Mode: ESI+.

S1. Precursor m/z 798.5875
ms2 = [(145.101, 10, "C11H13+"), (309.257, 53, "C23H33+"), (310.262, 3), (319.243, 2), (337.252, 13, "C24H33O+"), (355.263, 47, "C24H35O2+"), (356.267, 6), (373.273, 79, "C24H37O3+"), (374.278, 13), (391.284, 100, "C24H39O4+"), (392.288, 13), (456.294, 2)]
-> Likely 12-Ketolithocholic acid, CC(CCC(=O)O)C1CCC2C3CCC4CC(O)CCC4(C)C3CC(=O)C12C or a close isomer (C24H38O4, [2M+NH4]+). Class: Steroids and steroid derivatives. This ion alone may not settle the call. Confidence 0.76. Eluted at 5.4 min.

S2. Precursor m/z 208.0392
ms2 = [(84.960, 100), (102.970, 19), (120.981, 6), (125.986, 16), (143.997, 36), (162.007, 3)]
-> Reads as calcium adduct ion (CaC7H10N3O2+). Confidence 0.80. Eluted at 5.5 min.

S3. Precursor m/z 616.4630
ms2 = [(57.034, 7, "C3H5O+"), (59.050, 100, "C3H7O+"), (60.053, 2), (115.075, 5, "C6H11O2+"), (117.091, 40, "C6H13O2+"), (175.133, 15, "C9H19O3+"), (233.174, 5, "C12H25O4+"), (447.348, 3)]
-> [M+NH4]+ of C30H62O11, probably PPG (10), CC(O)COC(C)COC(C)COC(C)COC(C)COC(C)COC(C)COC(C)COC(C)COC(C)CO. Class: Organooxygen compounds. Confidence 0.81. Eluted at 5.2 min.
Structure candidates for C30H62O11 [M+NH4]+, most likely first: PPG (10), CC(O)COC(C)COC(C)COC(C)COC(C)COC(C)COC(C)COC(C)COC(C)COC(C)CO (0.81) | CC(O)COC(C)COC(C)COC(C)COC(C)COCC(C)OCC(C)OCC(C)OCC(C)OCC(C)O (0.06) | not listed (0.13)

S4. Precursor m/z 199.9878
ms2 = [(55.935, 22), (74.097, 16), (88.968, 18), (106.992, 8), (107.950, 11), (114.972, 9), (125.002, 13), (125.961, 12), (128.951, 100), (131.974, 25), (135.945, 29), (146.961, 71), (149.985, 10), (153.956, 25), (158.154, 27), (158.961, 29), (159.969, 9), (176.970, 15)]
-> Reads as inorganic or metal-containing ion. Confidence 0.80. Eluted at 5.2 min.

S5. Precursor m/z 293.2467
ms2 = [(67.055, 67, "C5H7+"), (69.070, 8, "C5H9+"), (81.070, 89, "C6H9+"), (93.070, 10, "C7H9+"), (95.086, 100, "C7H11+ (loss of C12H22O2)"), (107.085, 9, "C8H11+ (loss of C11H22O2)"), (109.101, 42, "C8H13+ (loss of C11H20O2)"), (121.101, 13, "C9H13+ (loss of C10H20O2)"), (123.117, 25, "C9H15+ (loss of C10H18O2)"), (135.117, 10, "C10H15+ (loss of C9H18O2)"), (137.133, 13, "C10H17+ (loss of C9H16O2)"), (145.101, 8, "C11H13+ (loss of C8H20O2)"), (147.117, 7, "C11H15+ (loss of C8H18O2)"), (159.117, 11, "C12H15+ (loss of C7H18O2)"), (173.133, 14), (243.211, 10, "C18H27+ (loss of CH6O2)"), (261.221, 10, "C18H29O+ (loss of CH4O)"), (293.247, 14, "C19H33O2+ (precursor)")]
-> A weak lead: FA 18:3 methyl ester, C19H32O2, [M+H]+. Confidence 0.84. Eluted at 5.5 min.

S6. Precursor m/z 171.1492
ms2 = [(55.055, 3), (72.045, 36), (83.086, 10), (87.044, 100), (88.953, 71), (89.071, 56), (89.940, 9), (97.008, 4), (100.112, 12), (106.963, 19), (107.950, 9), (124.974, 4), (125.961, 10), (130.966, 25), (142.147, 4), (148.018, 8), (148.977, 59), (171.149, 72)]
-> Likely formula C9H18N2O ([M+H]+, ion C9H19N2O+). Some main peaks are unassigned, so the spectrum may be mixed. Eluted at 5.5 min.

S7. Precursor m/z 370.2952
ms2 = [(60.081, 15, "C3H10N+"), (82.965, 2), (85.028, 100, "C4H5O2+"), (87.081, 3), (112.122, 3), (121.102, 3), (124.087, 5), (128.154, 2), (137.932, 3), (191.180, 5, "C14H23+ (loss of C7H17NO4)"), (268.264, 5, "C17H34NO+ (loss of C4H6O3)"), (370.296, 53, "C21H40NO4+ (precursor)")]
-> Likely formula C21H40NO4 ([M]+, ion C21H40NO4+). Class: Fatty Acyls. Confidence 0.86. Eluted at 5.6 min.

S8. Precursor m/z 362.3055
ms2 = [(57.070, 7, "C4H9+"), (58.063, 3), (58.066, 14, "C3H8N+"), (79.969, 3), (91.054, 56, "C7H7+"), (94.955, 3), (149.023, 5), (200.874, 4), (222.742, 4), (270.242, 31, "C16H32NO2+ (loss of C7H8)"), (301.214, 4), (362.306, 100, "C23H40NO2+ (precursor)")]
-> Likely C[N+](C)(CCCCCCCCCCCCCC(=O)O)Cc1ccccc1 or a close isomer (C23H40NO2, [M]+). Class: Benzene and substituted derivatives. Confidence 0.73. Eluted at 5.0 min.
Structure candidates for C23H40NO2 [M]+, most likely first: C[N+](C)(CCCCCCCCCCCCCC(=O)O)Cc1ccccc1 (0.73) | not listed (0.27)

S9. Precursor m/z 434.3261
ms2 = [(69.034, 8, "C4H5O+"), (90.977, 4), (107.085, 12, "C8H11+"), (108.088, 6), (111.044, 3), (119.085, 100, "C9H11+"), (120.089, 61), (121.092, 7), (129.054, 4), (135.080, 34, "C9H11O+"), (136.084, 20), (137.086, 4), (147.065, 4, "C6H11O4+")]
-> Ion formula probably C26H44NO4+. This ion alone may not settle the call. Confidence 0.84. Eluted at 5.5 min.

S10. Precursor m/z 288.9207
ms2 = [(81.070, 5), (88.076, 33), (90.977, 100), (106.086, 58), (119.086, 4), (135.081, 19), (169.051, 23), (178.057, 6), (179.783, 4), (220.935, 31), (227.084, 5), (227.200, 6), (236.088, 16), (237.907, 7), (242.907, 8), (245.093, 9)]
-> Reads as inorganic or metal-containing ion. Confidence 0.80. Eluted at 5.5 min.

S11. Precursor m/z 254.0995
ms2 = [(50.009, 2), (57.070, 2), (69.070, 2), (71.086, 3), (86.060, 4), (87.044, 68, "C4H7O2+ (loss of C6H10NNaO3)"), (100.076, 14, "C5H10NO+ (loss of C5H7NaO4)"), (101.060, 5, "C5H9O2+ (loss of C5H8NNaO3)"), (135.079, 3), (172.097, 100, "C8H14NO3+ (loss of C2H3NaO2)"), (173.100, 5), (186.113, 15, "C9H16NO3+ (loss of CHNaO2)"), (194.079, 4, "C8H13NNaO3+ (loss of C2H4O2)"), (195.138, 4), (254.099, 18, "C10H17NNaO5+ (precursor)")]
-> Tentatively 2-[acetyl(2-acetyloxyethyl)amino]ethyl acetate, CC(=O)OCCN(CCOC(C)=O)C(C)=O (C10H17NO5, [M+Na]+). Class: Carboxylic acids and derivatives. Confidence 0.64. Eluted at 5.1 min.
Structure candidates for C10H17NO5 [M+Na]+, most likely first: 2-[acetyl(2-acetyloxyethyl)amino]ethyl acetate, CC(=O)OCCN(CCOC(C)=O)C(C)=O (0.64) | not listed (0.36)

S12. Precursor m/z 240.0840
ms2 = [(67.005, 2), (73.029, 4), (84.035, 2), (86.060, 3), (87.044, 77, "C4H7O2+ (loss of C5H8NNaO3)"), (89.060, 3), (95.085, 3), (158.081, 33, "C7H12NO3+ (loss of C2H3NaO2)"), (172.097, 100, "C8H14NO3+ (loss of CHNaO2)"), (222.065, 3), (240.084, 18, "C9H15NNaO5+ (precursor)")]
-> Ion formula probably C9H15NNaO5+. This ion alone may not settle the call. Confidence 0.84. Eluted at 5.5 min.

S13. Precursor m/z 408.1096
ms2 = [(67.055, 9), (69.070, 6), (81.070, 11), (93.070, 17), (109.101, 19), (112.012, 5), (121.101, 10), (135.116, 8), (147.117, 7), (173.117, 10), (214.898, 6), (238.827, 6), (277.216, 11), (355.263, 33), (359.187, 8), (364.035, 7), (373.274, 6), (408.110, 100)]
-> The ion is C18H19N5NaO3S+. This ion alone may not settle the call. Eluted at 5.2 min.

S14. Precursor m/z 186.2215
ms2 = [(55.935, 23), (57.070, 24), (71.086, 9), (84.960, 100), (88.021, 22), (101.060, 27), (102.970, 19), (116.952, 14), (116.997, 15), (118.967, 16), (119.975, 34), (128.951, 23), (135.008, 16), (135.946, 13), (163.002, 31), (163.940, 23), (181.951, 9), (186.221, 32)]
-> The ion is C12H28N+. Some main peaks are unassigned, so the spectrum may be mixed. Eluted at 5.0 min.

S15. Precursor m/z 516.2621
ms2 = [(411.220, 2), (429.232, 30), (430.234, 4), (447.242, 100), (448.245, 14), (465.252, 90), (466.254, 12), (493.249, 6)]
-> Formula candidates: C25H42NO8S+, score 0.85. If C25H42NO8S+: fragments: 447.242 C22H39O7S+, 429.232 C22H37O6S+. Eluted at 5.4 min.

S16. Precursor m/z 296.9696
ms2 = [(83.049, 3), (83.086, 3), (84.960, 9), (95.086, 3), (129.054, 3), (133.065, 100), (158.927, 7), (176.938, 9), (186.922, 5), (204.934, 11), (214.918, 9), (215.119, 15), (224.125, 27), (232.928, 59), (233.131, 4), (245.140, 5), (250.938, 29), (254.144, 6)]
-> Reads as inorganic or metal-containing ion. This scan alone may not settle the call. Confidence 0.77. Eluted at 5.2 min.

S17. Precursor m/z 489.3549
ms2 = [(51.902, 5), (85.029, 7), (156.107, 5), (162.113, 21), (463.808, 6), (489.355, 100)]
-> By mass alone: 162.113 C7H16NO3+, 85.029 C4H5O2+. Eluted at 5.4 min.

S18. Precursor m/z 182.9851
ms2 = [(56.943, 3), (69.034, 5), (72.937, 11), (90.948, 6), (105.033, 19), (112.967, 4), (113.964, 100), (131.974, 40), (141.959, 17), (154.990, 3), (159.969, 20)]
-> Reads as inorganic or metal-containing ion. Confidence 0.80. Eluted at 5.6 min.

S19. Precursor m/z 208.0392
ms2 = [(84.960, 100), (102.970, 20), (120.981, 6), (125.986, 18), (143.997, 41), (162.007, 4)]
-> Reads as calcium adduct ion (CaC7H10N3O2+). Confidence 0.80. Eluted at 5.1 min.

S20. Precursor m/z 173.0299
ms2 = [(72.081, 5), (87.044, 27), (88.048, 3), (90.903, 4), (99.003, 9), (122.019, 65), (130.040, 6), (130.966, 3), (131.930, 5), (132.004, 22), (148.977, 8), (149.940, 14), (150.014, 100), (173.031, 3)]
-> No annotation. Eluted at 5.3 min.

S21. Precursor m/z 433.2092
ms2 = [(147.065, 5, "C6H11O4+"), (203.091, 17, "C10H14NNaO2+•"), (308.126, 6, "C17H19NNaO3+ (loss of C7H11NO)"), (327.167, 100, "C17H24N2NaO3+ (loss of C7H6O)"), (328.170, 12), (433.209, 94, "C24H30N2NaO4+ (precursor)")]
-> Ion formula probably C24H30N2NaO4+. Confidence 0.65. Eluted at 5.2 min.

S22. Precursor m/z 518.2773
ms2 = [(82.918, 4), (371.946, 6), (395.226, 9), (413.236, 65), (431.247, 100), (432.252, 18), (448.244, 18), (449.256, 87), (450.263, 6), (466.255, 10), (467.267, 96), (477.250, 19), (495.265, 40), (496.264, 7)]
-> Formula candidates: C25H44NO8S+, score 0.29. Eluted at 5.2 min.

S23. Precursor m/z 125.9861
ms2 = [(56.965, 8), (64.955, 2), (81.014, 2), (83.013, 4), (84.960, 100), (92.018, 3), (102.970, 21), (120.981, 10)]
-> Reads as calcium adduct ion (CaC3H4NO2+). Confidence 0.65. Eluted at 5.4 min.

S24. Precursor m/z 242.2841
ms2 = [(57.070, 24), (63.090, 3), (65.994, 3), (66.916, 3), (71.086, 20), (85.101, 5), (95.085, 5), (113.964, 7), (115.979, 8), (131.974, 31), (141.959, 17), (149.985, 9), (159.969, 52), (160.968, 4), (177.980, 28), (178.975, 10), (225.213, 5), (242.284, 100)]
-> The ion is C16H36N+. Eluted at 5.6 min.

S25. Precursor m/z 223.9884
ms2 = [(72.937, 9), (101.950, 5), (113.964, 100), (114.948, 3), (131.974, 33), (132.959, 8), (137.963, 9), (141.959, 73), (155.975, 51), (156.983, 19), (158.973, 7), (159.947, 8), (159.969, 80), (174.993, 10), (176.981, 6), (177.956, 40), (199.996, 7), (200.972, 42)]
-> Reads as inorganic or metal-containing ion. Confidence 0.80. Eluted at 5.2 min.

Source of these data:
Organism or sample type: Mus musculus
Mass spectrometer: Q Exactive
Preparation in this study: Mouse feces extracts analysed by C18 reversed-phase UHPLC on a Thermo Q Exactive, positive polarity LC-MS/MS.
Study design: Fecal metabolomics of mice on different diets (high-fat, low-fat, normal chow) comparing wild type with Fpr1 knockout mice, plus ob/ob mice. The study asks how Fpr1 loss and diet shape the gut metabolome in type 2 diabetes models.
Material: feces
Genotype: wild type
Medium: high-fat diet
Study: SEED - Fpr1
Accession: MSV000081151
